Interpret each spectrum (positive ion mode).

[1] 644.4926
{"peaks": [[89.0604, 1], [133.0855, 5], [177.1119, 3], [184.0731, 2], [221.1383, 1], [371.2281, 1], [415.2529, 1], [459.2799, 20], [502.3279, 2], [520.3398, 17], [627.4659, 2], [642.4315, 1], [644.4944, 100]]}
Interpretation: C32H70NO11+; most likely C32H66O11 as [M+NH4]+. No structure assigned. Likely class: Organooxygen compounds. Estimated probability 0.89. RT = 1.5 min.
Peak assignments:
  m/z 644.4944 C32H70NO11+ (precursor)
  m/z 627.4659 C32H67O11+ loss of NH3
  m/z 459.2799 C20H43O11+
  m/z 415.2529 C18H39O10+
  m/z 221.1383 C10H21O5+
  m/z 184.0731 C9H12O4+•
  m/z 177.1119 C8H17O4+
  m/z 133.0855 C6H13O3+
  m/z 89.0604 C4H9O2+
Structure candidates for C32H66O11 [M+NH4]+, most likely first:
  CCCCCCCCCCCCOCCOCCOCCOCCOCCOCCOCCOCCOCCOCCO (35%)
  CCCCCCCCCCC(C)OCCOCCOCCOCCOCCOCCOCCOCCOCCOCCO (in silico) (3%)
  something else (62%)

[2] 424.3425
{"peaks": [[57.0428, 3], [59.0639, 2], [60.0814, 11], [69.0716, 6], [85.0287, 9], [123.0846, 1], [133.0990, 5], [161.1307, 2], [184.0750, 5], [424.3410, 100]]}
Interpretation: Small ions: 85.0287 C4H5O2+, 60.0814 C3H10N+. Possible markers: 85.0287 (the acylcarnitine marker). RT = 1.3 min

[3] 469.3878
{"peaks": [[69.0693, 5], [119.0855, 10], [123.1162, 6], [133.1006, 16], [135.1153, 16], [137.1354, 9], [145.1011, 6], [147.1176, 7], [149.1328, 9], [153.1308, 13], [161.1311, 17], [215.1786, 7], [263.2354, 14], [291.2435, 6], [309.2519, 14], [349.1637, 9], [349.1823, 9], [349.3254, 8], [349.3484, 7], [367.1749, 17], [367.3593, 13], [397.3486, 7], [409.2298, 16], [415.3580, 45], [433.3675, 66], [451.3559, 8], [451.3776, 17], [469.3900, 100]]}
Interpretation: Tentative composition C28H53O5+. Estimated probability 0.80. RT = 1.5 min.
Peak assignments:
  m/z 469.3900 C28H53O5+ (precursor)
  m/z 451.3776 C28H51O4+ loss of H2O
  m/z 433.3675 C28H49O3+ loss of 2 H2O
  m/z 415.3580 C28H47O2+ loss of 3 H2O
  m/z 397.3486 C28H45O+ loss of H8O4
  m/z 367.3593 C24H47O2+
  m/z 349.3484 C24H45O+
  m/z 263.2354 C18H31O+
  m/z 215.1786 C16H23+
  m/z 149.1328 C11H17+
  m/z 147.1176 C11H15+
  m/z 145.1011 C11H13+
  m/z 133.1006 C10H13+
  m/z 123.1162 C9H15+
  m/z 119.0855 C9H11+
  m/z 69.0693 C5H9+

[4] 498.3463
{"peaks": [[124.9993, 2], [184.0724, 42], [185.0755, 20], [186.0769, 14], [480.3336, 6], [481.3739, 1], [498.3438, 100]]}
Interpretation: Tentative composition C24H51NO7P+. Likely class: Glycerophospholipids. What was isolated is the M+2 isotope of that ion. Estimated probability 0.89. RT = 1.6 min

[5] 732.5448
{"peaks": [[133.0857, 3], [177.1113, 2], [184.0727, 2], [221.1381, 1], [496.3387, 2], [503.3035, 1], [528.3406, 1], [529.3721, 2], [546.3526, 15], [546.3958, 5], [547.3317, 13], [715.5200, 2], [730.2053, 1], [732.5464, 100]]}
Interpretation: C36H78NO13+; most likely C36H74O13 as [M+NH4]+. No structure assigned. RT = 1.5 min

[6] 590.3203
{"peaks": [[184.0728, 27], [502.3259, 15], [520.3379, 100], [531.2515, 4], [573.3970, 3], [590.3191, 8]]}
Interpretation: Tentative composition C30H50NNaO7P+. This scan alone may not settle the call. RT = 1.4 min

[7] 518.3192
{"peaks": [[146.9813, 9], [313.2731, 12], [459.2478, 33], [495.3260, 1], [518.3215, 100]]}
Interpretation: A weak lead: LPC 16:0, C24H50NO7P, [M+Na]+. Estimated probability 0.63. RT = 1.5 min.
Peak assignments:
  m/z 518.3215 C24H50NNaO7P+ (precursor)
  m/z 459.2478 C21H41NaO7P+ loss of C3H9N
  m/z 313.2731 C19H37O3+
  m/z 146.9813 C2H5NaO4P+

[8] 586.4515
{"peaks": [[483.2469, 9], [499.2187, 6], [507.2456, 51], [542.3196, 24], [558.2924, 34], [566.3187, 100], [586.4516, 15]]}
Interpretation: Tentative composition C29H64NO10+. This scan alone may not settle the call. Much of the strong signal is not assigned to this ion. RT = 1.3 min

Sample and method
Species: Homo sapiens
Study design: Human plasma lipidomics after dietary interventions: a saturated versus monounsaturated fat diet for 4 weeks, or overfeeding for 2 weeks. Runs are mostly individual plasma samples plus reference pooled samples.
Material: plasma
Data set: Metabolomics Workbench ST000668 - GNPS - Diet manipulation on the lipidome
